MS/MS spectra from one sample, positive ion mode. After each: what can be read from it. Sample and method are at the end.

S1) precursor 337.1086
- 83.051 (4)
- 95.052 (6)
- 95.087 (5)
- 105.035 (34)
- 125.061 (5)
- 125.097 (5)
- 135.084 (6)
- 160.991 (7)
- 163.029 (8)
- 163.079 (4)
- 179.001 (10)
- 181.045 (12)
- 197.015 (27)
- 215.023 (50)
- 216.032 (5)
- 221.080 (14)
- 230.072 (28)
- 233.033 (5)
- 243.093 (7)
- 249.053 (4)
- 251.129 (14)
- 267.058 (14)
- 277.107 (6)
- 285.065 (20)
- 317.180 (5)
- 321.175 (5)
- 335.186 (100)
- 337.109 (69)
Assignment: Tentative composition C18H18NaO5+. A better scan would help confirm this. tR 3.8 min.

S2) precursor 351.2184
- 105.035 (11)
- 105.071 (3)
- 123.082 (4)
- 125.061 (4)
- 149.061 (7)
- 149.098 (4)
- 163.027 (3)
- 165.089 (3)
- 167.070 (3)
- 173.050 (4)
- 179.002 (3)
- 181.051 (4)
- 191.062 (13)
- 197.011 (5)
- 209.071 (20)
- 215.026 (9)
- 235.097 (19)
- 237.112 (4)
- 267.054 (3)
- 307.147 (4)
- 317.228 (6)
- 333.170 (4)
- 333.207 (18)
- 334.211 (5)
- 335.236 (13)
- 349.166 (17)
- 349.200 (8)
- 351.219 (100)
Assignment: Tentative composition C20H31O5+. A better scan would help confirm this. tR 3.9 min.

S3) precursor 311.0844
- 92.051 (23)
- 108.046 (38) [C6H6NO+]
- 110.061 (3)
- 127.052 (3)
- 141.055 (4)
- 154.063 (11)
- 155.070 (8) [C8H11O3+]
- 156.013 (40) [C6H6NO2S+]
- 156.078 (100)
- 157.081 (7)
- 173.060 (7)
- 218.025 (7) [C6H8N3O4S+ loss of C6H7N]
- 230.082 (4)
- 245.106 (11) [C12H13N4O2+ loss of H2O2S]
- 311.084 (17) [C12H15N4O4S+ precursor]
Assignment: [M+H]+ of C12H14N4O4S; best candidate, uncertain: Sulfadimethoxine, COc1cc(NS(=O)(=O)c2ccc(N)cc2)nc(OC)n1. A better scan would help confirm this. tR 3.9 min.
Candidates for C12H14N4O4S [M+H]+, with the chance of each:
  Sulfadimethoxine, COc1cc(NS(=O)(=O)c2ccc(N)cc2)nc(OC)n1: 56%
  sulphamoprine, COc1cc(OC)nc(NS(=O)(=O)c2ccc(N)cc2)n1: 6%
  Sulfadoxine, COc1ncnc(NS(=O)(=O)c2ccc(N)cc2)c1OC: 3%
  none of these: 35%

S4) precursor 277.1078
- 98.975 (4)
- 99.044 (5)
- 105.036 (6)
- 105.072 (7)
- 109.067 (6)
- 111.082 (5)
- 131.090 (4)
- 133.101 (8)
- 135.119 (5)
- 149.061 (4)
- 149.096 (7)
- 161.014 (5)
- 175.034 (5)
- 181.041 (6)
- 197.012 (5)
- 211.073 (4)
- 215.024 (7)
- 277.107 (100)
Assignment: Tentative composition C13H18NaO5+. A better scan would help confirm this. tR 3.9 min.

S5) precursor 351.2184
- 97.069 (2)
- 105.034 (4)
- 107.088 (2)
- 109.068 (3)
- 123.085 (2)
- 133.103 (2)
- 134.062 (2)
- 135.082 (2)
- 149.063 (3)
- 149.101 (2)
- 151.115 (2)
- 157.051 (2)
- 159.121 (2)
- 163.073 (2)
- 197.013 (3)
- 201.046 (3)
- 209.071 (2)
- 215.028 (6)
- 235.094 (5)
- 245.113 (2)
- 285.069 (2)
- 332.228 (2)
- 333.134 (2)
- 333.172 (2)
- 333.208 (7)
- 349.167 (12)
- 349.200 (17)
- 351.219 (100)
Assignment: Tentative composition C20H31O5+. tR 3.9 min.

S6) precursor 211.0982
- 77.041 (5) [C6H5+ phenyl]
- 95.051 (10) [C6H7O+]
- 105.035 (100) [C7H5O+ benzoyl]
- 106.039 (6)
- 149.061 (47) [C9H9O2+ from *CCOC(=O)c1ccccc1]
- 150.063 (3)
Assignment: Likely 2-(2-Hydroxyethoxy)ethyl benzoate, O=C(OCCOCCO)c1ccccc1 (C11H14O4, [M+H]+). tR 4.0 min.
Candidates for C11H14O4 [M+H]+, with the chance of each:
  2-(2-Hydroxyethoxy)ethyl benzoate, O=C(OCCOCCO)c1ccccc1: 75%
  none of these: 25%

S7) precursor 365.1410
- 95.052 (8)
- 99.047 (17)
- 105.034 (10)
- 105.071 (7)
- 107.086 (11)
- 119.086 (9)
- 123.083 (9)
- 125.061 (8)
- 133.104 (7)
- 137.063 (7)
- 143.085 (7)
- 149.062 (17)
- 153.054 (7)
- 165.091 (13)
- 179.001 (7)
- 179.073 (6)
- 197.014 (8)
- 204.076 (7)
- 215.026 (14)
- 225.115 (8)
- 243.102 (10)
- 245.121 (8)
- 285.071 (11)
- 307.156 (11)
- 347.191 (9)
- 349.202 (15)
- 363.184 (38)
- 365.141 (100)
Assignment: Small ions: 107.086 C8H11+. tR 4.1 min.

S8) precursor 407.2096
- 105.036 (9) [C7H5O+]
- 135.081 (4) [C9H11O+]
- 137.058 (4)
- 149.060 (12) [C9H9O2+]
- 150.070 (5)
- 153.093 (4) [C9H13O2+]
- 163.076 (6) [C10H11O2+]
- 167.074 (5)
- 181.055 (4)
- 181.090 (4)
- 215.028 (5)
- 217.125 (4) [C14H17O2+]
- 233.078 (5)
- 233.118 (5) [C14H17O3+]
- 249.114 (6) [C14H17O4+]
- 251.128 (63) [C14H19O4+]
- 252.133 (7)
- 257.048 (10)
- 265.102 (4)
- 285.063 (6)
- 293.140 (14) [C16H21O5+]
- 365.173 (4)
- 389.199 (18) [C22H29O6+ loss of H2O]
- 390.208 (6)
- 391.211 (6)
- 405.193 (24)
- 405.241 (8)
- 407.210 (100) [C22H31O7+ precursor]
Assignment: Tentative composition C22H31O7+. A better scan would help confirm this. tR 4.1 min.

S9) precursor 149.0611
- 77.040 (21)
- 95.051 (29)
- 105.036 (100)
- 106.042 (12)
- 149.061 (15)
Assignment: Composition C9H9O2+; not identified further. A better scan would help confirm this. Some main peaks are unassigned, so the spectrum may be mixed. tR 4.3 min.

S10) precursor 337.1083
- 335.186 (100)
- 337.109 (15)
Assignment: Tentative composition C18H18NaO5+. A better scan would help confirm this. Some main peaks are unassigned, so the spectrum may be mixed. tR 4.3 min.

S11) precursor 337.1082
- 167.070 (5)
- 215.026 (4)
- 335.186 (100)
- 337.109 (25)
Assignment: Tentative composition C18H18NaO5+. A better scan would help confirm this. Some main peaks are unassigned, so the spectrum may be mixed. tR 4.4 min.

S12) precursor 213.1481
- 77.040 (8) [C6H5+]
- 95.050 (13) [C6H7O+]
- 105.035 (100) [C7H5O+]
- 106.039 (8)
- 149.061 (40)
- 150.064 (5)
Assignment: Tentative composition C12H21O3+. The call may need more than this one scan. tR 4.4 min.

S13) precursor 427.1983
- 93.071 (4) [C7H9+]
- 95.050 (3) [C6H7O+]
- 105.035 (5) [C7H5O+]
- 107.089 (4)
- 109.066 (5) [C7H9O+]
- 109.103 (3) [C8H13+]
- 123.079 (3)
- 125.097 (8) [C8H13O+]
- 137.062 (3) [C8H9O2+]
- 149.059 (5)
- 153.090 (3)
- 167.107 (3) [C10H15O2+]
- 183.102 (4) [C10H15O3+]
- 189.113 (5) [C9H17O4+]
- 197.009 (4) [C8H5O6+]
- 209.080 (10)
- 209.117 (4)
- 247.083 (4) [C10H15O7+]
- 249.070 (4)
- 255.096 (3)
- 263.087 (4) [C12H16NaO5+]
- 285.069 (3)
- 291.113 (5)
- 301.092 (4)
- 351.219 (8)
- 424.247 (5)
- 425.223 (18)
- 427.198 (100) [C19H32NaO9+ precursor]
Assignment: Composition C19H32NaO9+; not identified further. This ion alone may not settle the call. tR 4.4 min.

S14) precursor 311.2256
- 95.052 (4)
- 95.086 (6) [C7H11+]
- 99.044 (4) [C5H7O2+]
- 105.035 (43) [C7H5O+]
- 107.086 (8) [C8H11+]
- 109.066 (4)
- 119.088 (8) [C9H11+]
- 121.065 (5) [C8H9O+]
- 121.100 (5) [C9H13+]
- 123.081 (6) [C8H11O+]
- 125.098 (12) [C8H13O+]
- 135.083 (5)
- 135.117 (5) [C10H15+]
- 137.098 (5) [C9H13O+]
- 145.102 (5) [C11H13+]
- 147.119 (4)
- 149.061 (100) [C9H9O2+]
- 149.099 (6)
- 151.112 (4)
- 153.090 (4)
- 155.109 (3)
- 165.093 (3)
- 171.118 (4)
- 177.094 (3)
- 207.049 (3)
- 215.029 (3)
- 217.076 (3)
- 309.172 (4)
Assignment: Tentative composition C18H31O4+. tR 4.4 min.

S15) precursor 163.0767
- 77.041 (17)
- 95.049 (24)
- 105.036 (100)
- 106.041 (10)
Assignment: Composition C10H11O2+; not identified further. Some main peaks are unassigned, so the spectrum may be mixed. tR 4.4 min.

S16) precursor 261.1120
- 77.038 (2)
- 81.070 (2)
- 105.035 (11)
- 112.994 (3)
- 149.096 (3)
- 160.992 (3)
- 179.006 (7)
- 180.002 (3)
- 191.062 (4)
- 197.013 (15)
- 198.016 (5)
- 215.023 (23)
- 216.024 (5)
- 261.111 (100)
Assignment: Tentative composition C13H18NaO4+. This ion alone may not settle the call. tR 4.4 min.

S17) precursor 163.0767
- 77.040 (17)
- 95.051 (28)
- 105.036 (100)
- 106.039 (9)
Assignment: Composition C10H11O2+; not identified further. A better scan would help confirm this. Some main peaks are unassigned, so the spectrum may be mixed. tR 4.4 min.

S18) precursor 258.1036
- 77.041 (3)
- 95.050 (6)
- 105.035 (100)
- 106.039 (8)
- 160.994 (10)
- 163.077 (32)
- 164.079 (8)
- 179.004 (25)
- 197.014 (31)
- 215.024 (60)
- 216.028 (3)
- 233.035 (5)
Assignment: Likely calcium adduct ion: CaC10H20NO4+. tR 4.5 min.

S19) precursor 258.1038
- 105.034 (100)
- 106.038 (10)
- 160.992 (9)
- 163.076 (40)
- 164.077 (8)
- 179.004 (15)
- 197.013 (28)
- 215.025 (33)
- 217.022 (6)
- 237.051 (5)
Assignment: Likely calcium adduct ion: CaC10H20NO4+. tR 4.5 min.

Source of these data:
Organism or sample type: Homo sapiens
Acquired on: maXis
Study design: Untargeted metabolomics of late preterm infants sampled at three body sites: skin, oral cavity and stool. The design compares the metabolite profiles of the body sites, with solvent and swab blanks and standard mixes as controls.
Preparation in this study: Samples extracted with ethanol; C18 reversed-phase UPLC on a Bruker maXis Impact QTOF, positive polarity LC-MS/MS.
Clinical group: healthy late preterm infant
Material: oral cavity swab
Method: C18 RP-UPLC maXis Impact positive mode
Keywords: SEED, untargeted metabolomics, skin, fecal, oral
